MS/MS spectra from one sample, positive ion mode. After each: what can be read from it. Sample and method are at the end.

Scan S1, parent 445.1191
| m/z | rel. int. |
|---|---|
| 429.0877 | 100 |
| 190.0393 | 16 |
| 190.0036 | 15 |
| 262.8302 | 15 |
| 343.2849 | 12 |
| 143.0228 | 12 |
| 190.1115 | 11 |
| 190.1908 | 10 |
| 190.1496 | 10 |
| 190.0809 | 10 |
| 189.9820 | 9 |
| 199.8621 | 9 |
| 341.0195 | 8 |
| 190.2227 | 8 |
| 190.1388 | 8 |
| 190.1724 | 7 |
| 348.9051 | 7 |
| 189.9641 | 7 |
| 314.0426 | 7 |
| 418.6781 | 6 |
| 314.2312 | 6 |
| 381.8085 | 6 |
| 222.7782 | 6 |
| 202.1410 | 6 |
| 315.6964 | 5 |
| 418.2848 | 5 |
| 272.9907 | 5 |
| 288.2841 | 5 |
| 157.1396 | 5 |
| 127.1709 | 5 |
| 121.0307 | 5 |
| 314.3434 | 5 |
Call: Reads as siloxane background ion. This scan alone may not settle the call. Estimated probability 0.93. Retention 179 s.

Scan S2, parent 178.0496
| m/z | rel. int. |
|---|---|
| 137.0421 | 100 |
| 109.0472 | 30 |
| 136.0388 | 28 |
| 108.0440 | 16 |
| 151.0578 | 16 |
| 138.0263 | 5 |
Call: C9H8NO3+; most likely C9H7NO3 as [M+H]+. No structure assigned. Much of the strong signal is not assigned to this ion. Retention 276 s.

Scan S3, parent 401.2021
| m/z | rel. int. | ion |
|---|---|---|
| 286.1392 | 100 | C12H20N3O5+ |
| 258.1443 | 39 | C11H20N3O4+ |
| 190.1959 | 13 |  |
| 191.7719 | 10 |  |
| 190.1650 | 9 |  |
| 190.1446 | 9 |  |
| 143.0360 | 9 |  |
| 199.8591 | 9 |  |
| 343.2588 | 9 |  |
| 262.8069 | 8 |  |
| 241.1164 | 7 |  |
| 383.1920 | 6 | C17H27N4O6+ |
| 190.1215 | 6 | C12H16NO+ |
| 307.6863 | 6 |  |
| 353.2102 | 6 |  |
| 383.0724 | 6 |  |
| 314.2910 | 6 |  |
| 262.8264 | 5 |  |
| 341.6693 | 5 |  |
| 390.4785 | 5 |  |
| 283.8754 | 4 |  |
| 346.0905 | 4 |  |
Call: Tentative composition C17H29N4O7+. Estimated probability 0.57. Retention 285 s.

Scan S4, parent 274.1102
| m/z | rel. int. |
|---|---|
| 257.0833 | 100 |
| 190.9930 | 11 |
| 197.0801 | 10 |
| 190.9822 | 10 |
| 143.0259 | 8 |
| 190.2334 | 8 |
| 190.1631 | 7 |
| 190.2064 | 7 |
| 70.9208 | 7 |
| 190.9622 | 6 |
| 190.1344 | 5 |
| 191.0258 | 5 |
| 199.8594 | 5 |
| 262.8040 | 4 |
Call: Precursor loses NH3 to 257.0833. Tentative formulas, best first: C12H20NO4S+ (score 0.16, explains 27%). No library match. Retention 282 s.

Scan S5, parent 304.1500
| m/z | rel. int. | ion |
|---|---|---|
| 286.1389 | 100 | C12H20N3O5+ |
| 227.0908 | 52 | C11H15O5+ |
| 268.1284 | 36 | C12H18N3O4+ |
| 240.1331 | 24 | C11H18N3O3+ |
| 125.0594 | 23 | C7H9O2+ |
| 91.0962 | 20 |  |
| 173.0557 | 19 | C6H9N2O4+ |
| 245.1010 | 17 | C11H17O6+ |
| 91.0879 | 16 |  |
| 91.1082 | 16 |  |
| 258.1454 | 15 |  |
| 91.0712 | 15 |  |
| 143.0250 | 14 |  |
| 132.1019 | 14 | C6H14NO2+ |
| 190.1053 | 14 |  |
| 190.1960 | 13 |  |
| 262.8065 | 13 |  |
| 143.0699 | 12 | C7H11O3+ |
| 190.0510 | 12 |  |
| 91.1178 | 12 |  |
| 190.0795 | 11 |  |
| 190.0301 | 11 |  |
| 91.0641 | 11 |  |
| 199.8586 | 11 |  |
| 190.1757 | 11 |  |
| 70.9211 | 10 |  |
| 91.1250 | 10 |  |
| 188.0639 | 10 |  |
| 190.2245 | 9 |  |
| 190.0716 | 8 |  |
| 190.1365 | 7 |  |
| 190.1530 | 7 |  |
| 104.0471 | 6 |  |
| 167.1359 | 5 |  |
| 70.8834 | 5 |  |
| 76.9150 | 5 |  |
Call: Tentative composition C12H22N3O6+. Estimated probability 0.88. Retention 226 s.
Chance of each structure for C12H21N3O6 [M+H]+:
1,3,5-tris(2-hydroxypropyl)-1,3,5-triazinane-2,4,6-trione, CC(O)Cn1c(=O)n(CC(C)O)c(=O)n(CC(C)O)c1=O (0.19)
none of these (0.81)

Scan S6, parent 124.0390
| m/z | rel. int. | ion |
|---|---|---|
| 106.0282 | 100 | C6H4NO+ |
| 124.0388 | 66 | C6H6NO2+ precursor |
| 78.0334 | 22 | C5H4N+ |
| 91.1035 | 11 |  |
| 91.1280 | 9 |  |
| 96.0434 | 9 | C5H6NO+ |
| 91.1112 | 8 |  |
| 91.1173 | 7 |  |
| 91.0779 | 5 |  |
| 70.9211 | 4 |  |
Call: C6H6NO2+; most likely C6H5NO2 as [M+H]+. No structure assigned. This scan alone may not settle the call. Estimated probability 0.84. Retention 247 s.

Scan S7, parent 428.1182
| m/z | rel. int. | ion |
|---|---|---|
| 177.0542 | 100 | C10H9O3+ |
| 353.0865 | 27 | C16H17O9+ |
| 190.1416 | 12 |  |
| 190.0822 | 12 |  |
| 262.8086 | 11 |  |
| 190.1989 | 11 |  |
| 143.0199 | 11 |  |
| 343.2592 | 10 |  |
| 348.9719 | 9 |  |
| 314.3014 | 9 |  |
| 199.8573 | 9 |  |
| 190.1793 | 8 |  |
| 190.0420 | 8 |  |
| 190.1568 | 7 |  |
| 314.2009 | 7 |  |
| 156.9647 | 7 |  |
| 190.0637 | 6 | C14H8N+ |
| 353.1694 | 6 |  |
| 190.2277 | 6 |  |
| 378.8273 | 5 |  |
| 263.0080 | 5 |  |
| 279.2469 | 5 |  |
| 265.8927 | 4 |  |
Call: The ion is C18H22NO11+. Likely class: Carboxylic acids and derivatives. This scan alone may not settle the call. Estimated probability 0.96. Retention 239 s.

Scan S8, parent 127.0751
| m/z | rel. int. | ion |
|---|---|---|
| 81.0695 | 100 | C6H9+ |
| 109.0643 | 99 | C7H9O+ |
| 85.0645 | 53 | C5H9O+ |
| 91.1168 | 16 |  |
| 91.1116 | 12 |  |
| 91.1046 | 10 |  |
| 67.0538 | 8 | C5H7+ |
| 76.9226 | 7 |  |
| 95.9494 | 6 |  |
| 79.0542 | 6 | C6H7+ |
| 91.0899 | 6 |  |
| 70.9212 | 5 |  |
| 51.9099 | 5 |  |
| 91.0949 | 5 |  |
| 51.9164 | 5 |  |
| 53.0309 | 4 |  |
| 66.0974 | 4 |  |
| 91.0850 | 4 |  |
| 71.9996 | 4 |  |
Call: C7H11O2+; most likely C7H10O2 as [M+H]+. No structure assigned. This scan alone may not settle the call. Estimated probability 0.85. Retention 249 s.

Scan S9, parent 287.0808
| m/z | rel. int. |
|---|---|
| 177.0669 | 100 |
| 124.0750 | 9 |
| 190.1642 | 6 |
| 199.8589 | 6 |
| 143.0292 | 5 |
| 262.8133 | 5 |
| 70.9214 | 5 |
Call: Tentative formulas, best first: C9H21O6P2+ (score 0.09, explains 29%). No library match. Retention 283 s.

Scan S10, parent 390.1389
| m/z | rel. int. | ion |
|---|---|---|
| 214.1068 | 100 | C10H16NO4+ |
| 190.0437 | 7 |  |
| 196.0969 | 6 | C10H14NO3+ |
| 262.8169 | 6 |  |
| 343.2697 | 5 |  |
| 190.2360 | 5 |  |
| 190.1210 | 5 |  |
| 143.0293 | 5 |  |
| 189.9885 | 5 |  |
| 190.0074 | 4 |  |
| 307.6704 | 4 |  |
| 190.0998 | 4 |  |
| 190.1604 | 4 |  |
Call: Tentative composition C16H24NO10+. Estimated probability 0.82. Retention 176 s.

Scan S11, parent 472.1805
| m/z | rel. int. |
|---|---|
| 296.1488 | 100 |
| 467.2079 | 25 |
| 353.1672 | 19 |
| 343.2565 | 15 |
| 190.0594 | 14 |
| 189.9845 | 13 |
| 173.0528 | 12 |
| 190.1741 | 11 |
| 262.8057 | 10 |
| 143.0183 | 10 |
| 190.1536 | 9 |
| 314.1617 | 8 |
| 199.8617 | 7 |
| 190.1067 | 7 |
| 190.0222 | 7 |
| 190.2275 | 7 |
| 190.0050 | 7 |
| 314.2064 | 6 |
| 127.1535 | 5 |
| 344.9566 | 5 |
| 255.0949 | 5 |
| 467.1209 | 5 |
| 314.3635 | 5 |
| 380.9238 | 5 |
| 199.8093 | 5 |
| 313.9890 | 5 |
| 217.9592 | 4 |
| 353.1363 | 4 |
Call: Tentative composition C21H30NO11+. Retention 157 s.

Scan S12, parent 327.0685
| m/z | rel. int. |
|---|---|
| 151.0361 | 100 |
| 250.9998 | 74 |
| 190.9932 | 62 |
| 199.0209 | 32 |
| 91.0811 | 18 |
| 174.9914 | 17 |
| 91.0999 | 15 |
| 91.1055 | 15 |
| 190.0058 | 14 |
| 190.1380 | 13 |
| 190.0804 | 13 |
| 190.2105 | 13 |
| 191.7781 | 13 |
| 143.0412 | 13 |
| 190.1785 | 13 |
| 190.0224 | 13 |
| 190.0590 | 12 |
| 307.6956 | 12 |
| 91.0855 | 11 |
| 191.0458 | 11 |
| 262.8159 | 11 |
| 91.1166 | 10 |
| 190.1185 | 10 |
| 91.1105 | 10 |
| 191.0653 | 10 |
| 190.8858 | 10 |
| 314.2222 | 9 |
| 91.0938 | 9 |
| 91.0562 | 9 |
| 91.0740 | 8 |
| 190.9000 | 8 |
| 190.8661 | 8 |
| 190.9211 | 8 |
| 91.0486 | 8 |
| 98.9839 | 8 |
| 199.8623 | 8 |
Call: Tentative composition C12H16NaO9+. Much of the strong signal is not assigned to this ion. Retention 190 s.

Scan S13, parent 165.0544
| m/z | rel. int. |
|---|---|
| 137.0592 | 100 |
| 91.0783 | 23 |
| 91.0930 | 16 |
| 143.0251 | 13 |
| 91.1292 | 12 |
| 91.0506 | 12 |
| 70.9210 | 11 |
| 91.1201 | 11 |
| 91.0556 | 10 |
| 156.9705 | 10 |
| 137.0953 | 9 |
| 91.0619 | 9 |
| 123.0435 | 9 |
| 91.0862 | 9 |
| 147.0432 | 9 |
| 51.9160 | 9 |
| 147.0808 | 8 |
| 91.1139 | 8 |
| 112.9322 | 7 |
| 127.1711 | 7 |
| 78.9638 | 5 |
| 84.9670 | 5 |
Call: The ion is C9H9O3+. Retention 181 s.

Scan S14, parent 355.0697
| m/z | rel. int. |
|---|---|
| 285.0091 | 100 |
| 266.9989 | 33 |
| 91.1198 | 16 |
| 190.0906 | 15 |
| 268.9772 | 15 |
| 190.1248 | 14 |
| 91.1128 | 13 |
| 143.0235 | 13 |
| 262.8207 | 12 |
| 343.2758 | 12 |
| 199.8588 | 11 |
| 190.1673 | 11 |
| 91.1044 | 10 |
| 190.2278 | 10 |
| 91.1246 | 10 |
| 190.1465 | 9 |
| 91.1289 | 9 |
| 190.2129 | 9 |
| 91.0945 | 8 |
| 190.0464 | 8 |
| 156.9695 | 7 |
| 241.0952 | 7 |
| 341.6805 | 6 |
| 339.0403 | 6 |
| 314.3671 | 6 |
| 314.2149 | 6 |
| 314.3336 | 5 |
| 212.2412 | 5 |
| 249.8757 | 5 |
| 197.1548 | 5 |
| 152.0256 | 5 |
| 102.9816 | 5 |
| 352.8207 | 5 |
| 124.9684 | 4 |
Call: Reads as siloxane background ion. This scan alone may not settle the call. Estimated probability 0.93. Retention 165 s.

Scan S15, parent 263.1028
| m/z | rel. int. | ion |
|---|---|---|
| 152.0702 | 100 | C8H10NO2+ |
| 235.1070 | 35 | C12H15N2O3+ |
| 129.0653 | 25 | C5H9N2O2+ |
| 91.0792 | 21 |  |
| 190.0063 | 14 |  |
| 173.0511 | 13 |  |
| 143.0180 | 12 |  |
| 91.1259 | 12 |  |
| 190.0778 | 11 |  |
| 91.1041 | 11 |  |
| 190.0471 | 10 |  |
| 91.0928 | 10 |  |
| 91.0976 | 10 |  |
| 91.0533 | 10 | C7H7+ |
| 190.1668 | 9 |  |
| 190.2445 | 9 |  |
| 199.8582 | 8 |  |
| 190.1221 | 8 |  |
| 168.2019 | 8 |  |
| 190.1957 | 8 |  |
| 70.9211 | 8 |  |
| 189.9868 | 7 |  |
| 91.0586 | 7 |  |
| 190.1058 | 7 |  |
| 140.0701 | 6 | C7H10NO2+ |
| 91.1205 | 6 |  |
| 91.0691 | 6 |  |
| 85.0926 | 6 |  |
| 91.1140 | 6 |  |
| 85.1066 | 5 |  |
| 91.0455 | 5 |  |
| 146.9039 | 5 |  |
| 115.8770 | 5 |  |
| 127.1542 | 5 |  |
| 84.9345 | 5 |  |
| 77.9858 | 4 |  |
Call: Tentative composition C13H15N2O4+. Estimated probability 0.57. Retention 162 s.

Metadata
Source: Homo sapiens
MS platform: LTQ Orbitrap
Time: 240 min
Treatment: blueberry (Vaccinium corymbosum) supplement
Material: urine
Method: positive ionization, DDA, LTQ Orbitrap
Project: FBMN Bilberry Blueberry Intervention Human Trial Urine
